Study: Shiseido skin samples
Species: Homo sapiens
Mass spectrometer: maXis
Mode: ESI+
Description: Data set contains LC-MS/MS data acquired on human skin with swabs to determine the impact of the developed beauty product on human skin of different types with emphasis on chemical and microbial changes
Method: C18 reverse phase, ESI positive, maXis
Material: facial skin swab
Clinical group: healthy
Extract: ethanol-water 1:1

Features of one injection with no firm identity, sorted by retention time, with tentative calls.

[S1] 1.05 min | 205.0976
119.068:2 144.085:3 146.060:12[C9H8NO+ (C2H5NO lost)] 170.062:9[C11H8NO+ (H2O + NH3 lost)] 186.965:2 188.072:100[C11H10NO2+ (NH3 lost)] 188.154:2 188.967:2 189.073:20 205.099:36[C11H13N2O2+ (precursor)]
What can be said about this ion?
[M+H]+ of C11H12N2O2, probably Tryptophan, NC(Cc1c[nH]c2ccccc12)C(=O)O. Class: Indoles and derivatives. A better scan would help confirm this.
Candidates for C11H12N2O2 [M+H]+, with the chance of each: Tryptophan, NC(Cc1c[nH]c2ccccc12)C(=O)O: 72% | other: 28%

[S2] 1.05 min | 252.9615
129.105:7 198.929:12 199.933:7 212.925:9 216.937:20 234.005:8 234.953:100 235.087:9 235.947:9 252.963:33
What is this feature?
Likely inorganic or metal-containing ion.

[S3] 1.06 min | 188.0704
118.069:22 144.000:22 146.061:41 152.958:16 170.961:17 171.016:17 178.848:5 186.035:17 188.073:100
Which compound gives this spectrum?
Best ion formula, uncertain: C11H10NO2+.

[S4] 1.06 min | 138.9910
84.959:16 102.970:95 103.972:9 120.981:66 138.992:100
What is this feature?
Reads as calcium adduct ion (CaCH7O5+).

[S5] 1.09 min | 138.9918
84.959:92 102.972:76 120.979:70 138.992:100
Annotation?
Reads as calcium adduct ion (CaCH7O5+).

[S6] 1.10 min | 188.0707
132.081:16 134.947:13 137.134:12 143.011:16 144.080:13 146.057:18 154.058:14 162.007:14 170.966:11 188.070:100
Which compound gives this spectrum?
Best ion formula, uncertain: C11H10NO2+.

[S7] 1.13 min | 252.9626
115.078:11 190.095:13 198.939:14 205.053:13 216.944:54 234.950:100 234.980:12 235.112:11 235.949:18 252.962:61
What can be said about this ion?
Likely inorganic or metal-containing ion.

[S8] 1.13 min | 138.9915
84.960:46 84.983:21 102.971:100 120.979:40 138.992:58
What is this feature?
Reads as calcium adduct ion (CaCH7O5+).

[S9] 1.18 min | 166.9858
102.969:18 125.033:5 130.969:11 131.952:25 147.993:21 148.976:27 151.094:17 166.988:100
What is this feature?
Likely inorganic or metal-containing ion. A better scan would help confirm this.

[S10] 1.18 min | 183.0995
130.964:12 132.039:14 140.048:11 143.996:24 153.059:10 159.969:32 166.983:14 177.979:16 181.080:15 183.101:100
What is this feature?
Likely inorganic or metal-containing ion. A better scan would help confirm this.

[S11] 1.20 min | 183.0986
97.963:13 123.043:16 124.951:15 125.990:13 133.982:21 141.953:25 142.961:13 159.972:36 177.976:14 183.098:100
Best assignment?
Likely inorganic or metal-containing ion. A better scan would help confirm this.

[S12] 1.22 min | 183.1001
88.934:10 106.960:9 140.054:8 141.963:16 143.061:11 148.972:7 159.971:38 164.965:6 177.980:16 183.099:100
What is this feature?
Likely inorganic or metal-containing ion. A better scan would help confirm this.

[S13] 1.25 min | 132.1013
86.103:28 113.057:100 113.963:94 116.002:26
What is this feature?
Best ion formula, uncertain: C6H14NO2+. Some main peaks are unassigned, so the spectrum may be mixed.

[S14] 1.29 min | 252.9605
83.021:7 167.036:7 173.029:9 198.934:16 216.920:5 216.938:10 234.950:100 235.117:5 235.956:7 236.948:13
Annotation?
Likely inorganic or metal-containing ion.

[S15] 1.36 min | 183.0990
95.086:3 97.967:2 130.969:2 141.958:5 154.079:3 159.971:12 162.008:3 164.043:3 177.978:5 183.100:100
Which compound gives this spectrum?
Likely inorganic or metal-containing ion. A better scan would help confirm this.

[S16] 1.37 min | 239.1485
89.059:32[C4H9O2+ (*CCOCCO)] 107.069:10[C4H11O3+ (*OCCOCCO)] 109.100:11[C8H13+ (C2H10O6 lost)] 133.088:39[C6H13O3+ (*CCOCCOCCO)] 149.132:11 177.112:17[C8H17O4+ (*CCOCCOCCOCCO)] 195.131:12 204.011:11 216.057:13 239.147:100[C10H23O6+ (precursor)]
What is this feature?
[M+H]+ of C10H22O6, probably pentaethylene glycol, OCCOCCOCCOCCOCCO. Class: Organooxygen compounds. A better scan would help confirm this.
Candidates for C10H22O6 [M+H]+, with the chance of each: pentaethylene glycol, OCCOCCOCCOCCOCCO: 86% | other: 14%

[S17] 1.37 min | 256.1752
89.058:3 133.090:7 154.088:3 195.116:4 200.925:5 217.071:6 219.189:3 237.023:5 239.149:100[C10H23O6+ (NH3 lost)] 240.149:4
What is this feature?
[M+NH4]+ of C10H22O6, probably pentaethylene glycol, OCCOCCOCCOCCOCCO. A better scan would help confirm this.
Candidates for C10H22O6 [M+NH4]+, with the chance of each: pentaethylene glycol, OCCOCCOCCOCCOCCO: 82% | other: 18%

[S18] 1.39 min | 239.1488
89.059:12[C4H9O2+ (*CCOCCO)] 89.080:6 90.065:7 133.086:24[C6H13O3+ (*CCOCCOCCO)] 151.094:8 163.075:16 177.114:21[C8H17O4+ (*CCOCCOCCOCCO)] 195.123:11[C8H19O5+ (C2H4O lost)] 215.021:7 239.150:100[C10H23O6+ (precursor)]
What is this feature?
[M+H]+ of C10H22O6, probably pentaethylene glycol, OCCOCCOCCOCCOCCO. Class: Organooxygen compounds. A better scan would help confirm this.
Candidates for C10H22O6 [M+H]+, with the chance of each: pentaethylene glycol, OCCOCCOCCOCCOCCO: 74% | other: 26%

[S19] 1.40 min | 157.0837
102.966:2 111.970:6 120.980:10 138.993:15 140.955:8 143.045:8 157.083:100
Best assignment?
Best ion formula, uncertain: C6H14NaO3+. A better scan would help confirm this.

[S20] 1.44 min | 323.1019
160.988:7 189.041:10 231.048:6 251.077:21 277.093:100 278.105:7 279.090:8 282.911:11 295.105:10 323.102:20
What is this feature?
Best ion formula, uncertain: C18H15N2O4+. A better scan would help confirm this.

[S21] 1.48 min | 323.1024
120.088:7 225.070:6 233.068:11 251.078:19 277.096:100[C17H13N2O2+ (CH2O2 lost)] 293.203:8 293.923:8 295.107:10[C17H15N2O3+ (CO lost)] 307.304:6 321.186:6
Best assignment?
Best ion formula, uncertain: C18H15N2O4+. A better scan would help confirm this.

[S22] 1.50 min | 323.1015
181.042:6 233.067:8 243.141:6 251.082:33[C15H11N2O2+ (C3H4O2 lost)] 277.096:100[C17H13N2O2+ (CH2O2 lost)] 278.164:6 286.982:7 321.153:7 321.195:7 323.100:20[C18H15N2O4+ (precursor)]
What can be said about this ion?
Best ion formula, uncertain: C18H15N2O4+. A better scan would help confirm this.

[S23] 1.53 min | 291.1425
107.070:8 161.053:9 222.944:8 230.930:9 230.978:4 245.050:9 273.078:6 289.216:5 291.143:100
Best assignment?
Composition C11H24NaO7+; not identified further. This ion alone may not settle the call.

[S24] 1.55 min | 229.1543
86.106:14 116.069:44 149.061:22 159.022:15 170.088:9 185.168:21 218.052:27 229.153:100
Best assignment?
Composition C11H21N2O3+; not identified further. A better scan would help confirm this.

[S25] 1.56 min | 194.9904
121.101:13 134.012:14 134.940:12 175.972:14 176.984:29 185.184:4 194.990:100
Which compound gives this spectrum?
Composition C6H4NaO6+; not identified further. A better scan would help confirm this.

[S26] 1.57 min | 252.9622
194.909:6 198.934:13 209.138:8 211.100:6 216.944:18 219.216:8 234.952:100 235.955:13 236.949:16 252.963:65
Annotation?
Likely inorganic or metal-containing ion.

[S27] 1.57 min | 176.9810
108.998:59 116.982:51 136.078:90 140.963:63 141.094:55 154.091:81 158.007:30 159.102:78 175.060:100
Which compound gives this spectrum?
Likely inorganic or metal-containing ion. A better scan would help confirm this.

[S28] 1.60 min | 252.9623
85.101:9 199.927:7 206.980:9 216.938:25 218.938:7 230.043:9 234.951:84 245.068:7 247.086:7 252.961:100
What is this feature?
Likely inorganic or metal-containing ion.

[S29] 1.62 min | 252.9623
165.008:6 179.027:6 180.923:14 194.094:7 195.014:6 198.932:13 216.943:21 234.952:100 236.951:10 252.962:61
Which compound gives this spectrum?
Likely inorganic or metal-containing ion.

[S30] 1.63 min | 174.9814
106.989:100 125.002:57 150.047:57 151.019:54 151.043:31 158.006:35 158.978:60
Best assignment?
Likely inorganic or metal-containing ion. A better scan would help confirm this.
